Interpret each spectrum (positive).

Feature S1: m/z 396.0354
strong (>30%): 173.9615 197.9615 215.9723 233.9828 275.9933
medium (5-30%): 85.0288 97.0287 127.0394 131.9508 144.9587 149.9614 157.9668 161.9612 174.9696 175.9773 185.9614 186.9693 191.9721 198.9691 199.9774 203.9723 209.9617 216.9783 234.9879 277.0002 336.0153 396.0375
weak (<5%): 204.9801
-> Likely inorganic or metal-containing ion. (p = 0.80). Retention time: 0.4 min.

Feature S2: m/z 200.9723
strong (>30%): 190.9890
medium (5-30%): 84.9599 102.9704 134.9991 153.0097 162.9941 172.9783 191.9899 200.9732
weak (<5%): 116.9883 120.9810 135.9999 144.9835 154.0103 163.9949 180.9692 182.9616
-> Reads as calcium adduct ion (CaC8H3NO3+). (p = 0.93). Retention time: 0.2 min.

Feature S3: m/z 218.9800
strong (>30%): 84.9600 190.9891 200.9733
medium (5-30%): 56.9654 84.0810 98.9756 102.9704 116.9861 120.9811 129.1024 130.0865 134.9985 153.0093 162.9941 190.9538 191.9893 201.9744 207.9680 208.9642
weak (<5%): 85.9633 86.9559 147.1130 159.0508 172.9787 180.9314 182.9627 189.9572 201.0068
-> Likely inorganic or metal-containing ion. (p = 0.80). Retention time: 0.2 min.

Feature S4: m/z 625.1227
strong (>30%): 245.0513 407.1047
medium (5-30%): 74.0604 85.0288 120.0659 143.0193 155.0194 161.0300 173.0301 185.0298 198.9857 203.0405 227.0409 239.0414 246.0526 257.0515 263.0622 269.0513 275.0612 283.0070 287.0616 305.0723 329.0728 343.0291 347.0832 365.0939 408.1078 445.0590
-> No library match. Formula: undetermined. Small ions: 120.0659 C4H10NO3+, 85.0288 C4H5O2+, 74.0604 C3H8NO+. Retention time: 0.3 min.

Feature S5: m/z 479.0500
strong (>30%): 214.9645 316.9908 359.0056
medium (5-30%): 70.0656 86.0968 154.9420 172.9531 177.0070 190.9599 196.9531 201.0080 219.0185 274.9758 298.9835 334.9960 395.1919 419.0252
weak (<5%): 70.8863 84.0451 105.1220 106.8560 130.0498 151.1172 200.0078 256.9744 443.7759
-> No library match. Formula: undetermined. Small ions: 86.0968 C5H12N+, 70.0656 C4H8N+. Retention time: 0.5 min.

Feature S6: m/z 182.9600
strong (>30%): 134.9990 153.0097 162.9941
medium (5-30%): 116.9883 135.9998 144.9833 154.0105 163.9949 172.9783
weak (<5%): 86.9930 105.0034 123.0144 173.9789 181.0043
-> Reads as calcium adduct ion (CaC6H2NO2Na+). (p = 0.59). Retention time: 0.2 min.

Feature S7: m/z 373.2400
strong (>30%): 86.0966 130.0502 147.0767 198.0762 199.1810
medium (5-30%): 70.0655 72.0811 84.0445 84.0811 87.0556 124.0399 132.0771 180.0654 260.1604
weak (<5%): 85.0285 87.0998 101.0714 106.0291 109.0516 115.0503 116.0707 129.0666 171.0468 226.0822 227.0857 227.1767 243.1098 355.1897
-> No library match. Formula: undetermined. Small ions: 147.0767 C5H11N2O3+, 130.0502 C5H8NO3+, 124.0399 C6H6NO2+, 86.0966 C5H12N+, 70.0655 C4H8N+. Retention time: 0.4 min.

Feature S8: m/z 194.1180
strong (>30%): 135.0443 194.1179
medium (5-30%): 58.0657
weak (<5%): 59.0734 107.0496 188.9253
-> Tentatively (4-carboxyphenyl)methyl-trimethylazanium, C[N+](C)(C)Cc1ccc(C(=O)O)cc1 (C11H16NO2, [M]+). (p = 0.58). Retention time: 0.0 min.
Ranked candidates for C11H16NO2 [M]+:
  0.58 (4-carboxyphenyl)methyl-trimethylazanium, C[N+](C)(C)Cc1ccc(C(=O)O)cc1
  0.06 (3-carboxyphenyl)methyl-trimethylazanium, C[N+](C)(C)Cc1cccc(C(=O)O)c1
  0.36 not listed

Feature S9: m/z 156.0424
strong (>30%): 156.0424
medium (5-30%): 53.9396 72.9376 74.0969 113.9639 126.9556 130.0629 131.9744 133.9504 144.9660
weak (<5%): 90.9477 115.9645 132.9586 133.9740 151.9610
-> Likely inorganic or metal-containing ion. This scan alone may not settle the call. (p = 0.78). Retention time: 0.0 min.

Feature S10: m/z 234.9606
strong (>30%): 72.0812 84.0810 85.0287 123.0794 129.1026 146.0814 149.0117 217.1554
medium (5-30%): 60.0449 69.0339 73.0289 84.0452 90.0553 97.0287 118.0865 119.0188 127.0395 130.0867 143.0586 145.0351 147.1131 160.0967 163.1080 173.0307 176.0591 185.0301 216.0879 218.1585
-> Likely inorganic or metal-containing ion. This scan alone may not settle the call. (p = 0.77). Retention time: 0.2 min.

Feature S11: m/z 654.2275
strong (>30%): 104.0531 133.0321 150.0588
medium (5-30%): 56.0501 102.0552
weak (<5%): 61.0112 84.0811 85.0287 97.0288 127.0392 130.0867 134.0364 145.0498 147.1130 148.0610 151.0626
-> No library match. Formula: undetermined. Small ions: 102.0552 C4H8NO2+, 56.0501 C3H6N+. Retention time: 0.3 min.

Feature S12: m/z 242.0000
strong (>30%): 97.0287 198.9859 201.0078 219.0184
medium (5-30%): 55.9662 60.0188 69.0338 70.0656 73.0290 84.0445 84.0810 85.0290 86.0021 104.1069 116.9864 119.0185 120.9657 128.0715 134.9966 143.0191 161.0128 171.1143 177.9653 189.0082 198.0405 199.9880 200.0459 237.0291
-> Likely inorganic or metal-containing ion. This scan alone may not settle the call. (p = 0.78). Retention time: 0.2 min.

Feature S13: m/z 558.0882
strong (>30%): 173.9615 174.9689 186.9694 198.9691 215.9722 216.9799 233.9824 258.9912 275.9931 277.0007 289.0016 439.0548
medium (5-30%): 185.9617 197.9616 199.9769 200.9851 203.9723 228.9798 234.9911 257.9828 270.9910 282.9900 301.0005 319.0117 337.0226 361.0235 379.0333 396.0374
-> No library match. Formula: undetermined. Precursor loses C6H10O5 to 396.0374, C12H20O10 to 233.9824. Retention time: 0.4 min.

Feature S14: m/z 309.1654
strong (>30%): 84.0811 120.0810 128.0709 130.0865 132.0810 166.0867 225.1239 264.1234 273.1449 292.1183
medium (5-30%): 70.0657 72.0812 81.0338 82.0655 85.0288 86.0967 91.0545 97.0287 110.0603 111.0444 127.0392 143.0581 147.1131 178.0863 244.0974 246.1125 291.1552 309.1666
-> Main product ions: 225.1239 C11H17N2O3+, 84.0811 C5H10N+. [M+H]+ of C12H24N2O7, probably fructosyl-lysine, NC(CCCCNCC(=O)C(O)C(O)C(O)CO)C(=O)O. Likely class: Carboxylic acids and derivatives. (p = 0.80). Retention time: 0.3 min.
Ranked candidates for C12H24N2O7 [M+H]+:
  0.80 fructosyl-lysine, NC(CCCCNCC(=O)C(O)C(O)C(O)CO)C(=O)O
  0.06 NCCCCC(NCC(=O)C(O)C(O)C(O)CO)C(=O)O
  0.14 not listed

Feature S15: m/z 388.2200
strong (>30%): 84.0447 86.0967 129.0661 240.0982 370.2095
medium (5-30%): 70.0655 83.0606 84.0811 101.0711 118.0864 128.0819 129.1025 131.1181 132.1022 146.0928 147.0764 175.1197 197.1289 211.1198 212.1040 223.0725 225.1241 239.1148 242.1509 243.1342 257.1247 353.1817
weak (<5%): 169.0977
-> Peaks explained: 240.0982 C10H14N3O4+, 129.0661 C5H9N2O2+, 86.0967 C5H12N+, 84.0447 C4H6NO+. Tentatively Gln-Gln-Leu, CC(C)CC(NC(=O)C(CCC(N)=O)NC(=O)C(N)CCC(N)=O)C(=O)O or a related isomer (C16H29N5O6, [M+H]+). Likely class: Polypeptides. (p = 0.51). Retention time: 0.4 min.
Ranked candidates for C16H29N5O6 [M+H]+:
  0.43 Gln-Gln-Leu, CC(C)CC(NC(=O)C(CCC(N)=O)NC(=O)C(N)CCC(N)=O)C(=O)O
  0.10 Gln-Gln-Ile, CCC(C)C(NC(=O)C(CCC(N)=O)NC(=O)C(N)CCC(N)=O)C(=O)O
  0.47 not listed

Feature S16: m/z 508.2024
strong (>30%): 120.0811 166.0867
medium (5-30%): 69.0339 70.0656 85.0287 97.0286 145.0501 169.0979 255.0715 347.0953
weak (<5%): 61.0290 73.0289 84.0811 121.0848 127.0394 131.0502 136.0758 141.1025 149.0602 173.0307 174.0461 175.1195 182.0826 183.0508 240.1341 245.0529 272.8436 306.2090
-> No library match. Formula: undetermined. Small ions: 120.0811 C8H10N+, 85.0287 C4H5O2+, 70.0656 C4H8N+, 69.0339 C4H5O+. Retention time: 0.4 min.

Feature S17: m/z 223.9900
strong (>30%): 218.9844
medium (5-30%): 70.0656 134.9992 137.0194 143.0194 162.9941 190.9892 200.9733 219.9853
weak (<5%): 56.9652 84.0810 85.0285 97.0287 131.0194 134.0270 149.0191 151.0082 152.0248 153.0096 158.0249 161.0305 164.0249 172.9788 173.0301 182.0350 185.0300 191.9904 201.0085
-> Likely metal adduct ion. (p = 0.58). Retention time: 0.2 min.

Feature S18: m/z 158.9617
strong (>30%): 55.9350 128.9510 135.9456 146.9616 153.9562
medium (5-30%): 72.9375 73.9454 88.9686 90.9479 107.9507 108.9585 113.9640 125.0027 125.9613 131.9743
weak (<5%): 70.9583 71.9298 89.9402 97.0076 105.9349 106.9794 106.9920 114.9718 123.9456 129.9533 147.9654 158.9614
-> Likely inorganic or metal-containing ion. (p = 0.80). Retention time: 0.1 min.

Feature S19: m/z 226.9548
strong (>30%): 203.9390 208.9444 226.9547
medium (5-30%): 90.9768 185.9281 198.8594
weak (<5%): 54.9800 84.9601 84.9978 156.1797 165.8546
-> Likely inorganic or metal-containing ion. (p = 0.80). Retention time: 0.1 min.

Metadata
Sample origin: Mus musculus
Mass spectrometer: Q Exactive
Method: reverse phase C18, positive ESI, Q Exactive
Extract: methanol-water (1:1)
Material: stomach
Study: ABX 3D Mouse Plates 1-16
